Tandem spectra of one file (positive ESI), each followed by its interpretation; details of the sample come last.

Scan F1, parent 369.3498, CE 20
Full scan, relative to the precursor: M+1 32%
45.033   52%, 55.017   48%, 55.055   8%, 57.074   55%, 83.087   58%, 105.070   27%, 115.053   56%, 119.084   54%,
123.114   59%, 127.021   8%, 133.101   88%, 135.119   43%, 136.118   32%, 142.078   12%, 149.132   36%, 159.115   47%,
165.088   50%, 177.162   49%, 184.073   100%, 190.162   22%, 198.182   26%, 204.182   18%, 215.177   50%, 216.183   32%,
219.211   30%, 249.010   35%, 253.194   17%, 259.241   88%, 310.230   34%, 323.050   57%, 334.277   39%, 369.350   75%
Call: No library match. Formula: undetermined. Small ions: 149.132 C11H17+, 115.053 C9H7+, 105.070 C8H9+, 45.033 C2H5O+. tR 15.0 min.

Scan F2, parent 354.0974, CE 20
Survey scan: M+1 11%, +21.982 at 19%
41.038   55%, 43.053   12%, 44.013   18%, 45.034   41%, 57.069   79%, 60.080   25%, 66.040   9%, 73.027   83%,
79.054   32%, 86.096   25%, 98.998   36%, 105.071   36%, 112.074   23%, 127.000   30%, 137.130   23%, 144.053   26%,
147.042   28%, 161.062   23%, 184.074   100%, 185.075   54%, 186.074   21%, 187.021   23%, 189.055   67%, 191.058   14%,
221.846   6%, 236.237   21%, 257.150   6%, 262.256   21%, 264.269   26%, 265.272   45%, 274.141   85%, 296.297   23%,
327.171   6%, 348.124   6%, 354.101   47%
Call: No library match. Formula: undetermined. Precursor loses SO3 to 274.141. Small ions: 86.096 C5H12N+, 79.054 C6H7+, 60.080 C3H10N+, 57.069 C4H9+, 45.034 C2H5O+. tR 14.9 min.

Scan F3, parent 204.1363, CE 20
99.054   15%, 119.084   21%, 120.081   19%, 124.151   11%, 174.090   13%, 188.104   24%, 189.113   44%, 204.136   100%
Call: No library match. Formula: undetermined. Small ions: 120.081 C8H10N+. tR 15.0 min.

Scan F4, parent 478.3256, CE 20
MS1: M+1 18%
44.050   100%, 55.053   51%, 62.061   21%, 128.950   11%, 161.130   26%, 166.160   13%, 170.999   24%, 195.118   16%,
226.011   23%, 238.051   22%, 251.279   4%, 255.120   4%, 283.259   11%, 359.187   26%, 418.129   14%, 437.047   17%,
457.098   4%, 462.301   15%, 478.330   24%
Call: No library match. Formula: undetermined. Small ions: 55.053 C4H7+, 44.050 C2H6N+. tR 14.9 min.

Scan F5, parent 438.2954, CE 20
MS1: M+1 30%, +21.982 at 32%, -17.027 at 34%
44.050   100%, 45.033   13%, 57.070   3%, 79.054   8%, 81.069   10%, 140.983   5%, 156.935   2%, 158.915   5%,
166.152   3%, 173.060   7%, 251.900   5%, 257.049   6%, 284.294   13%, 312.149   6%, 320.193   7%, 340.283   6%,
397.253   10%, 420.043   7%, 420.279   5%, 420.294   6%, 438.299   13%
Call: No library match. Tentative formulas, best first: C21H45NO6P+ (47% of fragment height). Small ions: 81.069 C6H9+, 79.054 C6H7+, 45.033 C2H5O+, 44.050 C2H6N+. tR 15.0 min.

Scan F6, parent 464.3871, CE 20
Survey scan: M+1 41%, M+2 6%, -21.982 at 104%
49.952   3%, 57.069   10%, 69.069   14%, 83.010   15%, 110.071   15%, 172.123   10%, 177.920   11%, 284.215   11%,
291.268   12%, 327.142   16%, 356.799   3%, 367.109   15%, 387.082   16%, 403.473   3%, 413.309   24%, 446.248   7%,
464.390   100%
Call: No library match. Formula: undetermined. Small ions: 110.071 C5H8N3+, 69.069 C5H9+. tR 14.9 min.

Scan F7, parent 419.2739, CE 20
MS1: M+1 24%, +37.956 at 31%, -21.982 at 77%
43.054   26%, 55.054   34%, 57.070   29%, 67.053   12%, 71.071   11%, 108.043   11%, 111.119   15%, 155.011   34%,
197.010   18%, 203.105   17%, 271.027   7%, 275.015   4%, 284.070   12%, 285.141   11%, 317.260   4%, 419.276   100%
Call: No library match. Formula: undetermined. Small ions: 57.070 C4H9+, 55.054 C4H7+, 43.054 C3H7+. tR 14.9 min.

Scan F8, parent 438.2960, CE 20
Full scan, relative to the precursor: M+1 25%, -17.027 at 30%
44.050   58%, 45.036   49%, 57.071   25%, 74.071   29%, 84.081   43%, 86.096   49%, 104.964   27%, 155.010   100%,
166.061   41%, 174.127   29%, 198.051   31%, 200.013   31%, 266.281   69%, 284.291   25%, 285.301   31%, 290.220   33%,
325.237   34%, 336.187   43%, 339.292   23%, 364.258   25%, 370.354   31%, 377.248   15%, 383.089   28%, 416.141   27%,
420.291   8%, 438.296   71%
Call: Ion formula probably C21H45NO6P+. The call may need more than this one scan. tR 14.9 min.

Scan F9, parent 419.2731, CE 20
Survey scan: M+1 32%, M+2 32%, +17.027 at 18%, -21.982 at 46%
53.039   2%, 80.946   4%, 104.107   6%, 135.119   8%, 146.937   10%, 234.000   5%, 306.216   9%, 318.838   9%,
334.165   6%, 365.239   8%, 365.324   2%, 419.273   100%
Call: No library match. Formula: undetermined. Small ions: 104.107 C5H14NO+, 53.039 C4H5+. tR 14.9 min.

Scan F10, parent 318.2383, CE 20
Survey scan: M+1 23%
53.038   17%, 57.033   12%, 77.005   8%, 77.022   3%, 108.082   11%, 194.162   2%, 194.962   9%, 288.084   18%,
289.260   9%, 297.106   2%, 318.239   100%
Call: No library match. Formula: undetermined. Small ions: 57.033 C3H5O+, 53.038 C4H5+. tR 14.9 min.

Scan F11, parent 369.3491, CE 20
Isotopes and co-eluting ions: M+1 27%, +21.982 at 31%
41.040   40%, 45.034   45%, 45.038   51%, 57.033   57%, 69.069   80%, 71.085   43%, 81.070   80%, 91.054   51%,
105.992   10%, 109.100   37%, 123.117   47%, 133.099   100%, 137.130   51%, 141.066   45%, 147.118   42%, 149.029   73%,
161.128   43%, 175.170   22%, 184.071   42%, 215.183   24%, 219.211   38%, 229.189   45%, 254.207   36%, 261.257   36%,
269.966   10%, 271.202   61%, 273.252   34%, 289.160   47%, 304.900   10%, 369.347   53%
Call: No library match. Formula: undetermined. Small ions: 161.128 C7H17N2O2+, 123.117 C9H15+, 109.100 C8H13+, 91.054 C7H7+, 69.069 C5H9+, 57.033 C3H5O+, 45.034 C2H5O+. tR 14.9 min.

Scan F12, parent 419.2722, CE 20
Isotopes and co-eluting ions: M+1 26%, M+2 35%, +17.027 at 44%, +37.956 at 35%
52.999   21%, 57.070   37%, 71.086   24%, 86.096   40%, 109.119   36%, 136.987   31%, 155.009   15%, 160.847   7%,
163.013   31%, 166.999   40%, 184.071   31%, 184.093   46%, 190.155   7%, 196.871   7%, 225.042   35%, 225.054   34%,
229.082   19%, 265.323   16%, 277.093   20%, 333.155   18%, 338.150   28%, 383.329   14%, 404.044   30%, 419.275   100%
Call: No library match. Formula: undetermined. Small ions: 86.096 C5H12N+, 57.070 C4H9+. tR 14.9 min.

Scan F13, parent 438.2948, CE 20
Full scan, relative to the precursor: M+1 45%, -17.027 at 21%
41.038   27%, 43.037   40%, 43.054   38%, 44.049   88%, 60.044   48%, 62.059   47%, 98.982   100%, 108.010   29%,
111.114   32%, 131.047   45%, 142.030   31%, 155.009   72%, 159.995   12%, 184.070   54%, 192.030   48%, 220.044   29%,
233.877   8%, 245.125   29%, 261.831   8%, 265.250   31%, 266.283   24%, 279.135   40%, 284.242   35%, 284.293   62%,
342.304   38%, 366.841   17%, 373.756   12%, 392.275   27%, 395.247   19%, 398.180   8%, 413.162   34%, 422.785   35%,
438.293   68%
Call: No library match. Formula: undetermined. Small ions: 62.059 C2H8NO+, 60.044 C2H6NO+, 44.049 C2H6N+, 43.054 C3H7+, 41.038 C3H5+. tR 14.9 min.

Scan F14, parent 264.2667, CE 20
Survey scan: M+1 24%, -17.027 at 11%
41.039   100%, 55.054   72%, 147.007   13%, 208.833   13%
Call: Ion formula probably C18H34N+. May be an in-source fragment. tR 14.9 min.
Assigned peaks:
- 55.054: C4H7+
- 41.039: C3H5+

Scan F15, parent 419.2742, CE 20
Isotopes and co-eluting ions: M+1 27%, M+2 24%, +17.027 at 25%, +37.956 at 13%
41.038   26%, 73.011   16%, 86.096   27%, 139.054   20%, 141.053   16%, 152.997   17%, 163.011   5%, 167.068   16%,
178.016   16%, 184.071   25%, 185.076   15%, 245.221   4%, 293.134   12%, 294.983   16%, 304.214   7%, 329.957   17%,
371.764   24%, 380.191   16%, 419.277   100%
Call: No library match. Formula: undetermined. Small ions: 86.096 C5H12N+, 41.038 C3H5+. tR 14.9 min.

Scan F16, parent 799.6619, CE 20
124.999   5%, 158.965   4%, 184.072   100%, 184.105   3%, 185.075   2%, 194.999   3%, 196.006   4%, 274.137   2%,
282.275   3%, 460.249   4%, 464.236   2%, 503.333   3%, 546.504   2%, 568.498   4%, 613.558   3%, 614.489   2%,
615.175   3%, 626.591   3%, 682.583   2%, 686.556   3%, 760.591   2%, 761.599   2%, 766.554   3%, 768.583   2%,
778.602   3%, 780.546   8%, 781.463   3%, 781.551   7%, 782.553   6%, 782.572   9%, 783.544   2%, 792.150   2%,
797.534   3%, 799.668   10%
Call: Lipid SM 41:2;O2 (C46H91N2O6P, [M+H]+); chains and positions are not fixed. A better scan would help confirm this. The spectrum may be mixed. tR 15.0 min.
Assigned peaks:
- 799.668: precursor
- 184.072: C5H15NO4P+

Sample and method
Organism or sample type: Homo sapiens
Mass spectrometer: Bruker TIMS tof MS
Preparation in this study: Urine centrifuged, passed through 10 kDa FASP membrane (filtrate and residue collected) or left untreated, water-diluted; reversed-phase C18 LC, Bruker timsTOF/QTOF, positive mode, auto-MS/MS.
This injection: material: urine; extract: FASP residue (concentrate); chromatography: Reversed phase; Bruker Intensity Solo 1.8 C18-2 (2.1 × 100 mm 1.8 μm 90 Å)
Data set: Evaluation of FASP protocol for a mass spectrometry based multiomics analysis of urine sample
